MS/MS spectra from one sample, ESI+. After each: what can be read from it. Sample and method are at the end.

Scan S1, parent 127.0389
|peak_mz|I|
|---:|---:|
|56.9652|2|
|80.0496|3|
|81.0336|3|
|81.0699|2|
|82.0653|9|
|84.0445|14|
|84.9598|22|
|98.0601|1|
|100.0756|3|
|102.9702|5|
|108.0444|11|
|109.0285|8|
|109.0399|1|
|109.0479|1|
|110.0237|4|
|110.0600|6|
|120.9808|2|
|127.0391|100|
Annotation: The ion is C6H7O3+. Observed at 139 s.

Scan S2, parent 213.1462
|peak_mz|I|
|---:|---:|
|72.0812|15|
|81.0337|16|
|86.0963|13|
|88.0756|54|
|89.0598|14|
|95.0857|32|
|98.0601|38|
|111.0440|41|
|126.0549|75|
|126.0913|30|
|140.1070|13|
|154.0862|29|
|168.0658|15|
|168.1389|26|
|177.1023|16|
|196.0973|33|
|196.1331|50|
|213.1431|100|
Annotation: Small ions: 168.1389 C10H18NO+, 154.0862 C8H12NO2+, 140.1070 C8H14NO+, 89.0598 C4H9O2+. Possible markers: 89.0598 (polyethylene glycol unit). Observed at 135 s.

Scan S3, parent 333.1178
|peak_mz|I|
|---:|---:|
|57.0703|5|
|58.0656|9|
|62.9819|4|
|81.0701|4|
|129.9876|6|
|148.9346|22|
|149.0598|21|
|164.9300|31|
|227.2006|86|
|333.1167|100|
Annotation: Small ions: 81.0701 C6H9+, 58.0656 C3H8N+, 57.0703 C4H9+. Observed at 145 s.

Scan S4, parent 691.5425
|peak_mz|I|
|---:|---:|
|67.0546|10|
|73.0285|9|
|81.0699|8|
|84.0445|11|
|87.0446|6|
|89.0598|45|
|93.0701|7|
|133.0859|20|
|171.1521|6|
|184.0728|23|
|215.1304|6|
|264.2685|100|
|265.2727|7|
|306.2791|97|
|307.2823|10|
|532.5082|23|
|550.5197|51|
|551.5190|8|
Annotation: Tentative composition C37H76N2O7P+. Observed at 143 s.
Fragment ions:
- 67.0546 = C5H7+
- 73.0285 = C3H5O2+
- 81.0699 = C6H9+
- 84.0445 = C4H6NO+
- 87.0446 = C4H7O2+
- 93.0701 = C7H9+
- 184.0728 = C5H15NO4P+
- 264.2685 = C18H34N+
- 306.2791 = C20H36NO+
- 532.5082 = C35H66NO2+
- 550.5197 = C35H68NO3+

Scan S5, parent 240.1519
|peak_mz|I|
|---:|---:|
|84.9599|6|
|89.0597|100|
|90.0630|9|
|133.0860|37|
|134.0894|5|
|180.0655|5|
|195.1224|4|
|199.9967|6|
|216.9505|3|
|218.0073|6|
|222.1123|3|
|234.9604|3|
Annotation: Likely pentaethylene glycol, OCCOCCOCCOCCOCCO (C10H22O6, [M+H]+). What was isolated is the M+1 isotope of that ion. Observed at 130 s.

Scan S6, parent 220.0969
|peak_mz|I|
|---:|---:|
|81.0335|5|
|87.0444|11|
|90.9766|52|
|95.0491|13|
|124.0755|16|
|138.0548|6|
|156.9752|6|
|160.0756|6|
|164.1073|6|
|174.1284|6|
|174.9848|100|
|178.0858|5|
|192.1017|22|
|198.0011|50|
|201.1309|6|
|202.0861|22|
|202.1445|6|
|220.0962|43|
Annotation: Tentative composition C12H14NO3+. Another ion of the same compound would help confirm this. Much of the strong signal is not assigned to this ion. Observed at 144 s.

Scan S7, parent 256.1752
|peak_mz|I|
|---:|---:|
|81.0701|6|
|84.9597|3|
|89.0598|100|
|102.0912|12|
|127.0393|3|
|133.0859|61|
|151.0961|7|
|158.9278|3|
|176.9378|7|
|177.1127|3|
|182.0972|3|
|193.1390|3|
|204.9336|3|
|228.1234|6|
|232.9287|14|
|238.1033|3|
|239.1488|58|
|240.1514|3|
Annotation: Likely pentaethylene glycol, OCCOCCOCCOCCOCCO or a close isomer (C10H22O6, [M+NH4]+). Class: Organooxygen compounds. Observed at 136 s.
Candidates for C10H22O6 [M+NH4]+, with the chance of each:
- 0.44 pentaethylene glycol, OCCOCCOCCOCCOCCO
- 0.56 other
Fragment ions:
- 81.0701 = C6H9+
- 89.0598 = C4H9O2+
- 133.0859 = C6H13O3+
- 151.0961 = C6H15O4+
- 239.1488 = C10H23O6+ loss of NH3

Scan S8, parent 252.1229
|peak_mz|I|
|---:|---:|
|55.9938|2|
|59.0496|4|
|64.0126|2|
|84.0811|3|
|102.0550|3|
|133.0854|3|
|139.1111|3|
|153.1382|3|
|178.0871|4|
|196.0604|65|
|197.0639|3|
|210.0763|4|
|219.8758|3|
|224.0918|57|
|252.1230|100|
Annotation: [M+H]+ of C13H17NO4; best candidate, uncertain: CCOC(=O)c1cc(C(=O)OCC)c(C)nc1C. Observed at 144 s.
Candidates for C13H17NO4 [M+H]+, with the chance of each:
- 0.54 CCOC(=O)c1cc(C(=O)OCC)c(C)nc1C
- 0.46 other
Fragment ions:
- 59.0496 = C3H7O+
- 84.0811 = C5H10N+
- 102.0550 = C4H8NO2+
- 133.0854 = C6H13O3+
- 139.1111 = C9H15O+
- 178.0871 = C10H12NO2+ loss of C3H6O2
- 196.0604 = C9H10NO4+ loss of C4H8
- 210.0763 = C10H12NO4+ loss of C3H6
- 224.0918 = C11H14NO4+ loss of C2H4
- 252.1230 = C13H18NO4+ precursor

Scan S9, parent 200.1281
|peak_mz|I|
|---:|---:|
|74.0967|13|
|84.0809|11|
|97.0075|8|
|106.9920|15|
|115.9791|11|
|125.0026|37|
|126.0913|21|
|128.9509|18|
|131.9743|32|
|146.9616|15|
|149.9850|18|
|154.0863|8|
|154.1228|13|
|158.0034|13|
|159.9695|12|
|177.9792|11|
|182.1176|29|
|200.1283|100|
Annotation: Tentative composition C10H18NO3+. Observed at 136 s.

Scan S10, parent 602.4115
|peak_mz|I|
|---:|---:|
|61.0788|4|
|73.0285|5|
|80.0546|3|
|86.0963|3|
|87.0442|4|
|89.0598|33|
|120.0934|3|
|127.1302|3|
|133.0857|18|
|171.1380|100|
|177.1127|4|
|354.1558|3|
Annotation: Small ions: 171.1380 C10H19O2+, 89.0598 C4H9O2+. Possible markers: 89.0598 (polyethylene glycol unit). Candidate ion formulas, none certain: C28H60NO12+, score 0.47. Observed at 142 s.

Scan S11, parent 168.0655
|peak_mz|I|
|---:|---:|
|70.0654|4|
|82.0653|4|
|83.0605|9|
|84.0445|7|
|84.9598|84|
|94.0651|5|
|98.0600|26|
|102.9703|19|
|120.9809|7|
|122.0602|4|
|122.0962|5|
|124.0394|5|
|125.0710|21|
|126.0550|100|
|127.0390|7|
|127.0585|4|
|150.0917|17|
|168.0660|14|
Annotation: The ion is C8H10NO3+. Observed at 147 s.

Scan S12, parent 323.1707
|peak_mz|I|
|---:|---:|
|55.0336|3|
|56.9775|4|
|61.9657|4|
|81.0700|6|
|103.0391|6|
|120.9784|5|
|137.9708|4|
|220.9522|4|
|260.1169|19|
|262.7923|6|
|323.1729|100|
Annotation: The ion is C15H23N4O4+. A better scan would help confirm this. Observed at 139 s.

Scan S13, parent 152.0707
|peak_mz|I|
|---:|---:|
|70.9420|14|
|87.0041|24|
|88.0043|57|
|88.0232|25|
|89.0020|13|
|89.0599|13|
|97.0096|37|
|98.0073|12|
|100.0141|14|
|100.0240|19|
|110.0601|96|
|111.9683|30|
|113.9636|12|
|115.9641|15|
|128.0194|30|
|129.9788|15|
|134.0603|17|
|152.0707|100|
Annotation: Ion C8H10NO2+, likely [M+H]+ of C8H9NO2; structure open. Much of the strong signal is not assigned to this ion. Observed at 136 s.

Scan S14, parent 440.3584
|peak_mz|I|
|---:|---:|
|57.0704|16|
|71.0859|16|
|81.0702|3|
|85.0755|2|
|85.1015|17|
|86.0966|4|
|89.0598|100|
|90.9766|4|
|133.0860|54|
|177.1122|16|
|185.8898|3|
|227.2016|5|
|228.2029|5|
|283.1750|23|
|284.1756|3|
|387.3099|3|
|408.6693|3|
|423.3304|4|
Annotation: Tentatively CCCCCCCCCCOCCOCCOCCOCCOCCOCCO or a related isomer (C22H46O7, [M+NH4]+). Observed at 152 s.
Candidates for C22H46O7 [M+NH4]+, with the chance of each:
- 0.61 CCCCCCCCCCOCCOCCOCCOCCOCCOCCO
- 0.06 CC(C)CCCCCCCOCCOCCOCCOCCOCCOCCO
- 0.33 other
Fragment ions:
- 57.0704 = C4H9+
- 71.0859 = C5H11+
- 85.1015 = C6H13+
- 89.0598 = C4H9O2+
- 133.0860 = C6H13O3+
- 177.1122 = C8H17O4+
- 227.2016 = C14H27O2+
- 283.1750 = C12H27O7+
- 423.3304 = C22H47O7+ loss of NH3

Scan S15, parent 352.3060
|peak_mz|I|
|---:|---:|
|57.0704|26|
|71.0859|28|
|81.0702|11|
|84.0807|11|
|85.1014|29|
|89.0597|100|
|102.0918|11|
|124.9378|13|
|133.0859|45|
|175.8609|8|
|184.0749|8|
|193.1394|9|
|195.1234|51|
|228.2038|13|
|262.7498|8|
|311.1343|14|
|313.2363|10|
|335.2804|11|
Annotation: Tentatively 2-[2-[2-(2-decoxyethoxy)ethoxy]ethoxy]ethanol, CCCCCCCCCCOCCOCCOCCOCCO or a related isomer (C18H38O5, [M+NH4]+). Observed at 153 s.
Candidates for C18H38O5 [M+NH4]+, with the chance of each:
- 0.54 2-[2-[2-(2-decoxyethoxy)ethoxy]ethoxy]ethanol, CCCCCCCCCCOCCOCCOCCOCCO
- 0.08 2-[2-[2-[2-(8-methylnonoxy)ethoxy]ethoxy]ethoxy]ethanol, CC(C)CCCCCCCOCCOCCOCCOCCO
- 0.38 other
Fragment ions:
- 57.0704 = C4H9+
- 71.0859 = C5H11+
- 81.0702 = C6H9+
- 85.1014 = C6H13+
- 195.1234 = C8H19O5+
- 335.2804 = C18H39O5+ loss of NH3

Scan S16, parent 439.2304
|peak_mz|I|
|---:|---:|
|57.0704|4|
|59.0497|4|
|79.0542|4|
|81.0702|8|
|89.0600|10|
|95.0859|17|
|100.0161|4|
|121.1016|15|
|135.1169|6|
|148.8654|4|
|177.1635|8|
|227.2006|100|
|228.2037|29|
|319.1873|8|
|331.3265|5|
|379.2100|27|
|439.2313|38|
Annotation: Ion C21H36NaO8+, likely [M+Na]+ of C21H36O8; structure open. Observed at 149 s.
Fragment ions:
- 57.0704 = C4H9+
- 59.0497 = C3H7O+
- 79.0542 = C6H7+
- 81.0702 = C6H9+
- 89.0600 = C4H9O2+
- 95.0859 = C7H11+
- 121.1016 = C9H13+
- 135.1169 = C10H15+
- 177.1635 = C13H21+
- 227.2006 = C14H27O2+
- 319.1873 = C17H28NaO4+
- 379.2100 = C19H32NaO6+ loss of C2H4O2
- 439.2313 = C21H36NaO8+ precursor

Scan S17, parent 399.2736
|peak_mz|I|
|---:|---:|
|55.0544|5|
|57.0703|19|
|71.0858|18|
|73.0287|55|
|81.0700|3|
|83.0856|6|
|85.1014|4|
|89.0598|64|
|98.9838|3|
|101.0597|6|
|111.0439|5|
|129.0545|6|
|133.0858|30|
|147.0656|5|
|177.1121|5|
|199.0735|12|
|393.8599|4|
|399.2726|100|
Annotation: Candidate ion formulas, none certain: C22H39O6+, score 0.77. The first would be C22H38O6 as [M+H]+. If C22H39O6+: main product ions: 147.0656 C6H11O4+, 129.0545 C6H9O3+, 111.0439 C6H7O2+, 101.0597 C5H9O2+, 85.1014 C6H13+, 83.0856 C6H11+, 81.0700 C6H9+, 73.0287 C3H5O2+, 71.0858 C5H11+, 57.0703 C4H9+, 55.0544 C4H7+. Observed at 133 s.

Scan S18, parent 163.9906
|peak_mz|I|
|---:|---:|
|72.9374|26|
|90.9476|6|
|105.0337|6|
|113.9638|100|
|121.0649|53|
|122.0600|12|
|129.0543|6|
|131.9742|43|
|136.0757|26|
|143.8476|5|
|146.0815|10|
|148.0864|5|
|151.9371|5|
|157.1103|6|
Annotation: Reads as iron adduct ion (FeC5H6N3+). Observed at 148 s.

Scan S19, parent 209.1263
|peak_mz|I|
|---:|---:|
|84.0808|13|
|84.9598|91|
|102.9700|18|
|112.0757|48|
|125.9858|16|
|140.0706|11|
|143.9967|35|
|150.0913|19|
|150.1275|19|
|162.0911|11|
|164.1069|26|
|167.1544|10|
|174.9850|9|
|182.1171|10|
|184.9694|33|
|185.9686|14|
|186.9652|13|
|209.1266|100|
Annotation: Tentative composition C9H18N2NaO2+. Another ion of the same compound would help confirm this. Much of the strong signal is not assigned to this ion. Observed at 138 s.

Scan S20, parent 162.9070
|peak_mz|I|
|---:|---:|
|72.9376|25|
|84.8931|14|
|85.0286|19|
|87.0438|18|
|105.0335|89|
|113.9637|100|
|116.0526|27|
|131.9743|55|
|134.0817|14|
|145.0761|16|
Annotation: Reads as inorganic or metal-containing ion. A better scan would help confirm this. Observed at 152 s.

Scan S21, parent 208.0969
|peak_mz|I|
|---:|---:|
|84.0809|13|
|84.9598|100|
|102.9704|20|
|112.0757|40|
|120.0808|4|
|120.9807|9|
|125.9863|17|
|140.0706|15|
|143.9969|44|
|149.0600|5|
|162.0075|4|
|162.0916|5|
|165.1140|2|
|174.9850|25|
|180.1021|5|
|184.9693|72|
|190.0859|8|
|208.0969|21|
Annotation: The ion is C11H14NO3+. A better scan would help confirm this. Much of the strong signal is not assigned to this ion. Observed at 142 s.

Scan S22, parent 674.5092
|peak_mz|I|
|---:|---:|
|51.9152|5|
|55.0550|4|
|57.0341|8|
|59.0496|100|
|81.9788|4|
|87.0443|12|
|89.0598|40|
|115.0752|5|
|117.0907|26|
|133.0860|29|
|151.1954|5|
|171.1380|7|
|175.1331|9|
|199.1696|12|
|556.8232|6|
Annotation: Likely PPG (11), CC(O)COC(C)COC(C)COC(C)COC(C)COC(C)COC(C)COC(C)COC(C)COC(C)COC(C)CO (C33H68O12, [M+NH4]+). Class: Organooxygen compounds. Observed at 145 s.
Candidates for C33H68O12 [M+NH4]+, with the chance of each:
- 0.86 PPG (11), CC(O)COC(C)COC(C)COC(C)COC(C)COC(C)COC(C)COC(C)COC(C)COC(C)COC(C)CO
- 0.14 other
Fragment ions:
- 55.0550 = C4H7+
- 57.0341 = C3H5O+
- 59.0496 = C3H7O+
- 87.0443 = C4H7O2+
- 89.0598 = C4H9O2+ from *COC(C)CO
- 115.0752 = C6H11O2+
- 117.0907 = C6H13O2+
- 133.0860 = C6H13O3+
- 171.1380 = C10H19O2+
- 175.1331 = C9H19O3+
- 199.1696 = C12H23O2+

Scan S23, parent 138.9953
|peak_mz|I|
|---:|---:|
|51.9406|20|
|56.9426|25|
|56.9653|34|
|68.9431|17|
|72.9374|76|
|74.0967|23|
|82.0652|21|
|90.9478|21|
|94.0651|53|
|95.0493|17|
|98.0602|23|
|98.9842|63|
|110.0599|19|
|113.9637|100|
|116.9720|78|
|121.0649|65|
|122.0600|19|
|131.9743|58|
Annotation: Reads as iron adduct ion (FeC4H7N2+). Observed at 150 s.

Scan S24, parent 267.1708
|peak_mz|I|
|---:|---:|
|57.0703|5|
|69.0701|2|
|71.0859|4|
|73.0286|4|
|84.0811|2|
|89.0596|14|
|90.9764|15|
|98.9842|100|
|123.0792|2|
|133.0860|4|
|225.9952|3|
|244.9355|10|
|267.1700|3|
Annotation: Tentatively Tributyl phosphate, CCCCOP(=O)(OCCCC)OCCCC or a related isomer (C12H27O4P, [M+H]+). Observed at 141 s.
Candidates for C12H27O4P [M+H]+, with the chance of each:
- 0.44 Tributyl phosphate, CCCCOP(=O)(OCCCC)OCCCC
- 0.07 Triisobutyl phosphate, CC(C)COP(=O)(OCC(C)C)OCC(C)C
- 0.49 other
Fragment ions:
- 57.0703 = C4H9+
- 71.0859 = C5H11+
- 98.9842 = H4O4P+
- 267.1700 = C12H28O4P+ precursor

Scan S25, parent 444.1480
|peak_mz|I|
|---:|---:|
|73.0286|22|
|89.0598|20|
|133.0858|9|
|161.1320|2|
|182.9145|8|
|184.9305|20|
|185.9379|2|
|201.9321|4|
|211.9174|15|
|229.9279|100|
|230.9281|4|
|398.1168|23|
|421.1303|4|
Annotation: Small ions: 133.0858 C6H13O3+, 89.0598 C4H9O2+, 73.0286 C3H5O2+. Possible markers: 89.0598 (polyethylene glycol unit). Observed at 139 s.

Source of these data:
Mass spectrometer: Q Exactive
Study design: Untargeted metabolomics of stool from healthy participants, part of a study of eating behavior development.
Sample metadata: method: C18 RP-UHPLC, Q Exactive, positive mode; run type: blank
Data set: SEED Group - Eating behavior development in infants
